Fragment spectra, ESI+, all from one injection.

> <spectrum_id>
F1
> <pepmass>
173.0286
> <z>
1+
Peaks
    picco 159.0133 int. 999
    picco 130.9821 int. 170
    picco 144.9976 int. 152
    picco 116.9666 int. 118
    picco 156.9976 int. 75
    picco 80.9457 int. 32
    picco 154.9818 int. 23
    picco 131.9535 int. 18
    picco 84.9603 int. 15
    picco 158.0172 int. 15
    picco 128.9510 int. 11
Likely magnesium adduct ion: MgC4H6N4ONa+. Confidence 0.83.

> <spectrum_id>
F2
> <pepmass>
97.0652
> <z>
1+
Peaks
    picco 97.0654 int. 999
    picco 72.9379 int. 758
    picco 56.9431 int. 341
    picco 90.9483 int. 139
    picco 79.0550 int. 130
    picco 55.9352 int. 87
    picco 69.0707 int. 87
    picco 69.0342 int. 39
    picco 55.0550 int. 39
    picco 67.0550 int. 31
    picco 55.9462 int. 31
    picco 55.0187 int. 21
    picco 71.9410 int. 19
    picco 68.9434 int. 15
Ion formula probably C6H9O+. This spectrum alone may not be enough to confirm it.

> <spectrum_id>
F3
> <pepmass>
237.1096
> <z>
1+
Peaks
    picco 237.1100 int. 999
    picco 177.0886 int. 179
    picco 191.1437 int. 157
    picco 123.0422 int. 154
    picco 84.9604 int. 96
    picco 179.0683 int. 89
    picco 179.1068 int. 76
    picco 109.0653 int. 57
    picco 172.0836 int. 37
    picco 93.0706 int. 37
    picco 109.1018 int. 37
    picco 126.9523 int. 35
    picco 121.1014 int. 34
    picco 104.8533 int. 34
Ion formula probably C11H18NaO4+. This spectrum alone may not be enough to confirm it.

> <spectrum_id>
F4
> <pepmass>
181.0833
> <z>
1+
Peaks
    picco 123.0420 int. 999 "C5H8NaO2+ loss of C3H6O"
    picco 181.0837 int. 632 "precursor"
    picco 84.9604 int. 125
    picco 159.0132 int. 124
    picco 123.0807 int. 77 "C8H11O+ loss of H3NaO2"
    picco 158.0168 int. 50
    picco 149.0235 int. 49
    picco 121.1016 int. 36
    picco 102.9707 int. 34
    picco 135.0808 int. 29
    picco 139.0758 int. 27
    picco 163.0389 int. 25
    picco 129.9858 int. 25
    picco 107.0858 int. 22
Ion formula probably C8H14NaO3+. Confidence 0.87.
Ranked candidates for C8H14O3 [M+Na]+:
0.27 1-hydroxypropyl 2-methylbut-2-enoate, CC=C(C)C(=O)OC(O)CC
0.09 4-hydroxy-4-methylheptane-2,6-dione, CC(=O)CC(C)(O)CC(C)=O
0.07 1-hydroxypropyl 3-methylbut-2-enoate, CCC(O)OC(=O)C=C(C)C
0.06 6-hydroxy-6-methylheptane-2,4-dione, CC(=O)CC(=O)CC(C)(C)O
0.51 none of these

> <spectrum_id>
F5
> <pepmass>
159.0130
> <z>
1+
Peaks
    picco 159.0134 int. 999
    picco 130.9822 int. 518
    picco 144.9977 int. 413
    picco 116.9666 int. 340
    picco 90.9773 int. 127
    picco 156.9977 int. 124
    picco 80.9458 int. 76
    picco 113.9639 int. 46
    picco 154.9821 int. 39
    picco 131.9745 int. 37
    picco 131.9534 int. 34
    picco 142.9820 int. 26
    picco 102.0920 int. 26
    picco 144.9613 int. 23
Reads as inorganic or metal-containing ion. Confidence 0.80.

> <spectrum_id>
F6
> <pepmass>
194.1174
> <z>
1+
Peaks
    picco 194.1179 int. 999 "precursor"
    picco 135.0443 int. 515 "C8H7O2+ loss of C3H9N"
    picco 84.9604 int. 304
    picco 58.0660 int. 158 "C3H8N+"
    picco 102.9708 int. 53
    picco 107.0498 int. 19
    picco 120.9813 int. 17
    picco 64.9782 int. 15
    picco 60.9722 int. 7
[M]+ of C11H16NO2; best candidate, uncertain: (4-carboxyphenyl)methyl-trimethylazanium, C[N+](C)(C)Cc1ccc(C(=O)O)cc1. Confidence 0.53.
Ranked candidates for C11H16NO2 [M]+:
0.53 (4-carboxyphenyl)methyl-trimethylazanium, C[N+](C)(C)Cc1ccc(C(=O)O)cc1
0.05 (3-carboxyphenyl)methyl-trimethylazanium, C[N+](C)(C)Cc1cccc(C(=O)O)c1
0.42 none of these

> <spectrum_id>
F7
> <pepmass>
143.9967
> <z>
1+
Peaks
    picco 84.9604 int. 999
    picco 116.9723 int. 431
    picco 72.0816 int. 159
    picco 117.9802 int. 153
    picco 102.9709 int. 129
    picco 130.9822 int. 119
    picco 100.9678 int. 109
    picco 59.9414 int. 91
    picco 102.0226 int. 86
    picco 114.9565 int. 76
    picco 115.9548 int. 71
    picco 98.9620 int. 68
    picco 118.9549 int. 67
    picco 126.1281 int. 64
Reads as inorganic or metal-containing ion. Confidence 0.80.

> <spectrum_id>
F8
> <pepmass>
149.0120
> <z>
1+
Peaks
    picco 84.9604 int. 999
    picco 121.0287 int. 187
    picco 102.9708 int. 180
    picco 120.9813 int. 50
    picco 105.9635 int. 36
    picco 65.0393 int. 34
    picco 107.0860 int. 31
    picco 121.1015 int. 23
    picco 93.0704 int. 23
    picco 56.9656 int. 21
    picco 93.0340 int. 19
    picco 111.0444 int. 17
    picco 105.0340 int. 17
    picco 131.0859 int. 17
Mass differences fit C2H6O to 102.9708.

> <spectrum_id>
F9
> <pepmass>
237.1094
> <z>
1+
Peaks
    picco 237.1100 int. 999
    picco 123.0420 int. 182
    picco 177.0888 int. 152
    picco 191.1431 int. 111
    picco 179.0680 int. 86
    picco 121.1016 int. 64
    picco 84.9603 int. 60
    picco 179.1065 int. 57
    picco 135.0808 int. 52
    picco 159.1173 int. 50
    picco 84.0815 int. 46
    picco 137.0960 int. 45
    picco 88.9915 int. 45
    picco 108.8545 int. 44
Mass differences fit C2H4O2 to 177.0888. Small ions: 121.1016 C9H13+.

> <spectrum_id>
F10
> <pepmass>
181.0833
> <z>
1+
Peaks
    picco 123.0420 int. 999 "C5H8NaO2+ loss of C3H6O"
    picco 181.0837 int. 653 "precursor"
    picco 159.0133 int. 168
    picco 84.9604 int. 97
    picco 123.0807 int. 77 "C8H11O+ loss of H3NaO2"
    picco 158.0172 int. 69
    picco 149.0235 int. 62
    picco 121.1014 int. 53
    picco 163.0392 int. 43
    picco 111.0808 int. 27
    picco 133.9605 int. 22
    picco 107.0859 int. 20
    picco 150.0776 int. 19
    picco 130.9821 int. 19
Ion formula probably C8H14NaO3+. Confidence 0.87.
Ranked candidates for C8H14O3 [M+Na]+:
0.27 1-hydroxypropyl 2-methylbut-2-enoate, CC=C(C)C(=O)OC(O)CC
0.09 4-hydroxy-4-methylheptane-2,6-dione, CC(=O)CC(C)(O)CC(C)=O
0.07 1-hydroxypropyl 3-methylbut-2-enoate, CCC(O)OC(=O)C=C(C)C
0.06 6-hydroxy-6-methylheptane-2,4-dione, CC(=O)CC(=O)CC(C)(C)O
0.51 none of these

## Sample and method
Instrument: Q Exactive
Preparation in this study: Chemical standards in 96-well plate, positive mode MS/MS on a Q Exactive.
Run details: method: positive mode, Q Exactive; run type: standard
Dataset: MSMS-Chooser - GNPS00003
Keywords: GNPS, Chemical Standards, MSMS-Chooser
